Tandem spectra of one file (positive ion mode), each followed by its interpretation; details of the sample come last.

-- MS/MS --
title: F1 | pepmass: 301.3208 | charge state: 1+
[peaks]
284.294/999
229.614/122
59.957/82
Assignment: Ion C18H41N2O+, likely [M+NH4]+ of C18H37NO; structure open. A better scan would help confirm this. Observed at 2.2 min. Energy setting: 40.
Annotated peaks: 284.294 C18H38NO+ (NH3 lost)

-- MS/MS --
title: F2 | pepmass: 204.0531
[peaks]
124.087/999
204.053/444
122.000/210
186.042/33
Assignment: Ion C8H11KN3O+, likely [M+K]+ of C8H11N3O; structure open. Another ion of the same compound would help confirm this. Observed at 1.8 min. Energy setting: 40.
Annotated peaks: 204.053 C8H11KN3O+ (precursor); 124.087 C6H10N3+ (C2HKO lost); 122.000 C4H5KNO+ (C4H6N2 lost)

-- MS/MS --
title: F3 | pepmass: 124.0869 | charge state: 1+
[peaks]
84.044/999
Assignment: Ion formula probably C6H10N3+. Much of the strong signal is not assigned to this ion. Observed at 1.8 min. Energy setting: 40.

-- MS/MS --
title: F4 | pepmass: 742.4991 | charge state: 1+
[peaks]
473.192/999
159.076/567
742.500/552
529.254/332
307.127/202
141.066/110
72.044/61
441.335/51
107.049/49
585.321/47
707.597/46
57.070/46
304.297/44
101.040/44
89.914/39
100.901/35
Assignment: Ion formula probably C42H68N3O8+. Observed at 2.0 min. Energy setting: 40.
Annotated peaks: 742.500 C42H68N3O8+ (precursor); 529.254 C28H37N2O8+; 473.192 C24H29N2O8+; 441.335 C29H45O3+; 159.076 C6H11N2O3+; 141.066 C6H9N2O2+; 107.049 C7H7O+; 72.044 C3H6NO+; 57.070 C4H9+

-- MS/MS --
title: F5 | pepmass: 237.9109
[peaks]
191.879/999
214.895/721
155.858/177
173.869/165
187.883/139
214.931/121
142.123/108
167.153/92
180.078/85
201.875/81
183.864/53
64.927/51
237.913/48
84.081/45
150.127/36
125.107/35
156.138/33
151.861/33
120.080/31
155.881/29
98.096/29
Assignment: Likely inorganic or metal-containing ion. Observed at 2.2 min. Energy setting: 40.

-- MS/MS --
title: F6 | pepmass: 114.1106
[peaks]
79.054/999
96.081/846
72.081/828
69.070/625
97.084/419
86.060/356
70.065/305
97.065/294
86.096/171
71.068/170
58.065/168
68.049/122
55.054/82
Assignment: Ion formula C6H13N2+; adduct and structure open. What was isolated is the M+1 isotope of that ion. The spectrum may be mixed. Observed at 2.0 min. Energy setting: 40.

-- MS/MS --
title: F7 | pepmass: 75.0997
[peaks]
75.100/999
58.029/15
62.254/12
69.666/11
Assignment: Ion formula probably C4H12N+. What was isolated is the M+1 isotope of that ion. Observed at 1.9 min. Energy setting: 40.

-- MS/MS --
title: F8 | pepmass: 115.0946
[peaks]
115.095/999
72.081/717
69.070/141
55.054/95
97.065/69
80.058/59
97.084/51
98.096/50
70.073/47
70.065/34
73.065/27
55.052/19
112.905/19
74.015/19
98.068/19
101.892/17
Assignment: Ion C6H12NO+, likely [M+H]+ of C6H11NO; structure open. What was isolated is the M+1 isotope of that ion. The spectrum may be mixed. Observed at 2.0 min. Energy setting: 40.

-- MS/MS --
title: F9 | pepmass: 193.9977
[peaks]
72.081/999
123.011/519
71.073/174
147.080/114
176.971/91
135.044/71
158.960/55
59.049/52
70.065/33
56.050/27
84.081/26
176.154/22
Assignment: Ion CH10NO6P2+, likely [M+NH4]+ of CH6O6P2; structure open. Much of the strong signal is not assigned to this ion. The spectrum may be mixed. Observed at 1.9 min. Energy setting: 40.

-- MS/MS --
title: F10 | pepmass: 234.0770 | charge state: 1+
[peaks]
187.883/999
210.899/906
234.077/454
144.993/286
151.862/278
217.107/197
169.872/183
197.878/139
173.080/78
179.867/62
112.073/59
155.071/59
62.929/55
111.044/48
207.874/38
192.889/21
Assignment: Ion formula probably C7H17NNaO4S+. A better scan would help confirm this. Much of the strong signal is not assigned to this ion. The spectrum may be mixed. Observed at 2.2 min. Energy setting: 40.

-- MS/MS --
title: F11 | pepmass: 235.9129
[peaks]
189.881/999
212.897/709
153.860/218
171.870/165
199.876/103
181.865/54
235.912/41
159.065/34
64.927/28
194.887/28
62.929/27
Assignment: Likely inorganic or metal-containing ion. Observed at 2.3 min. Energy setting: 40.

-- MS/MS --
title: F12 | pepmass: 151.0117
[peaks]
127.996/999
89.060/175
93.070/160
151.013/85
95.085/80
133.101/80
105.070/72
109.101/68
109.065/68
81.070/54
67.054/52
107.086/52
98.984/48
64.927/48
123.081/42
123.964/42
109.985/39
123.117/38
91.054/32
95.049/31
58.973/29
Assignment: No confident formula. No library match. Observed at 2.2 min. Energy setting: 40.

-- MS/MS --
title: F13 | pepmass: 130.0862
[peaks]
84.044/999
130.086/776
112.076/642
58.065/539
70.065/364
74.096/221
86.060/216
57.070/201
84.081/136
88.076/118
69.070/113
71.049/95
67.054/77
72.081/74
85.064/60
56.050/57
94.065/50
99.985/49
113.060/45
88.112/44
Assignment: Ion C6H12NO2+, likely [M+H]+ of C6H11NO2; structure open. The spectrum may be mixed. Observed at 1.9 min. Energy setting: 40.
Annotated peaks: 130.086 C6H12NO2+ (precursor); 113.060 C6H9O2+ (NH3 lost); 112.076 C6H10NO+ (H2O lost); 94.065 C6H8N+ (2 H2O lost); 88.076 C4H10NO+ (C2H2O lost); 86.060 C4H8NO+ (C2H4O lost); 85.064 C5H9O+ (CH3NO lost); 84.081 C5H10N+ (CH2O2 lost); 84.044 C4H6NO+ (C2H6O lost); 74.096 C4H12N+ (C2O2 lost); 72.081 C4H10N+ (C2H2O2 lost); 71.049 C4H7O+ (C2H5NO lost); 70.065 C4H8N+ (C2H4O2 lost); 69.070 C5H9+ (CH3NO2 lost); 67.054 C5H7+ (CH5NO2 lost); 58.065 C3H8N+ (C3H4O2 lost); 57.070 C4H9+ (C2H3NO2 lost); 56.050 C3H6N+ (C3H6O2 lost)

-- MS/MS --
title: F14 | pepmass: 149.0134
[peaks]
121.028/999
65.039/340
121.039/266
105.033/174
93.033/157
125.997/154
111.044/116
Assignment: No confident formula. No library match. The spectrum may be mixed. Observed at 2.1 min. Energy setting: 40.

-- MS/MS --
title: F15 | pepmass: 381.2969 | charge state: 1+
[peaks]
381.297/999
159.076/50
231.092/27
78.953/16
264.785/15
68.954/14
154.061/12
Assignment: Ion formula probably C21H42NaO4+. Another ion of the same compound would help confirm this. Observed at 2.0 min. Energy setting: 40.

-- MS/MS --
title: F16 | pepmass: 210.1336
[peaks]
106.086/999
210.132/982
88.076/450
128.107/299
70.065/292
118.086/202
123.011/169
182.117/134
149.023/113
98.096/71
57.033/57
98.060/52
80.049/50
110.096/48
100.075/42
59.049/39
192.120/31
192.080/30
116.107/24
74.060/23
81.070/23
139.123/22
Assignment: [M+H]+ of C8H19NO5; probably bis-tris, OCCN(CCO)C(CO)(CO)CO or a near isomer. Class: Organonitrogen compounds. The spectrum may be mixed. Observed at 1.8 min. Energy setting: 40.
Candidates for C8H19NO5 [M+H]+, with the chance of each: bis-tris, OCCN(CCO)C(CO)(CO)CO (0.42); not listed (0.58)
Annotated peaks: 210.132 C8H20NO5+ (precursor); 128.107 C7H14NO+ (CH6O4 lost); 118.086 C5H12NO2+ (C3H8O3 lost); 110.096 C7H12N+ (CH8O5 lost); 106.086 C4H12NO2+ (C4H8O3 lost); 100.075 C5H10NO+ (C3H10O4 lost); 98.096 C6H12N+ (C2H8O5 lost); 98.060 C5H8NO+ (C3H12O4 lost); 88.076 C4H10NO+ (C4H10O4 lost); 80.049 C5H6N+ (C3H14O5 lost); 70.065 C4H8N+ (C4H12O5 lost); 57.033 C3H5O+ (C5H15NO4 lost)

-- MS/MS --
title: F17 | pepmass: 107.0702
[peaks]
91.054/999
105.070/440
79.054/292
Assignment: Ion C4H11O3+, likely [M+H]+ of C4H10O3; structure open. Much of the strong signal is not assigned to this ion. Observed at 2.0 min. Energy setting: 40.

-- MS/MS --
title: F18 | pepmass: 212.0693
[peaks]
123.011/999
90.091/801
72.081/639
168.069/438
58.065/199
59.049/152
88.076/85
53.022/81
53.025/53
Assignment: Low-mass fragments fit 90.091 C4H12NO+, 88.076 C4H10NO+, 72.081 C4H10N+, 59.049 C3H7O+, 58.065 C3H8N+. Ranked ion formulas (unconfirmed): C5H14N3O4S+ (90% of fragment height). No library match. The spectrum may be mixed. Observed at 1.9 min. Energy setting: 40.

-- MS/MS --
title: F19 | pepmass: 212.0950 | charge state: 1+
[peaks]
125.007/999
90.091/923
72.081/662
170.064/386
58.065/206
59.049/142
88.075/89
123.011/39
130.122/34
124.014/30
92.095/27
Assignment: Ion C7H18NO4S+, likely [M+H]+ of C7H17NO4S; structure open. Class: Organic sulfonic acids and derivatives. Observed at 1.9 min. Energy setting: 40.
Candidates for C7H17NO4S [M+H]+, with the chance of each: C[N+](C)(CCO)CCCS(=O)(=O)[O-] (0.34); CCN(CCO)CCCS(=O)(=O)O (in silico) (0.04); not listed (0.62)
Annotated peaks: 90.091 C4H12NO+ (C3H6O3S lost); 88.075 C4H10NO+ (C3H8O3S lost); 72.081 C4H10N+ (C3H8O4S lost); 59.049 C3H7O+ (C4H11NO3S lost); 58.065 C3H8N+ (C4H10O4S lost)

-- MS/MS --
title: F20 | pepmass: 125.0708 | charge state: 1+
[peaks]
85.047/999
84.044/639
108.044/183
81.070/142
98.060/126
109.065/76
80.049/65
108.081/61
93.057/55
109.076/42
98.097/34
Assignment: Ion formula C6H9N2O+; adduct and structure open. Observed at 1.8 min. Energy setting: 40.

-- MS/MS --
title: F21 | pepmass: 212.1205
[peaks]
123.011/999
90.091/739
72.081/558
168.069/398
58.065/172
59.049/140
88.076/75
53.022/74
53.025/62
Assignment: Low-mass fragments fit 72.081 C4H10N+, 58.065 C3H8N+. No confident formula. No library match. The spectrum may be mixed. Observed at 1.9 min. Energy setting: 40.

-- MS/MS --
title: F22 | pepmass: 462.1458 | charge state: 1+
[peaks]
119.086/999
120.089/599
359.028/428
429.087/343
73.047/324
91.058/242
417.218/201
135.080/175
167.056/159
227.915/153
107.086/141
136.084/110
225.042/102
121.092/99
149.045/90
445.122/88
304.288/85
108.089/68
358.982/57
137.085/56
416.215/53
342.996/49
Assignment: Likely siloxane background ion. Observed at 2.1 min. Energy setting: 40.

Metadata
Mass spectrometer: Thermo Q Exactive HF-X Orbitrap
Sample: method: data-dependent MS/MS, positive mode; run type: pooled QC; chromatography: HILIC; SeQuant ZIC- pHILIC (150 x 2.1mm,5um); material: Brain
Title: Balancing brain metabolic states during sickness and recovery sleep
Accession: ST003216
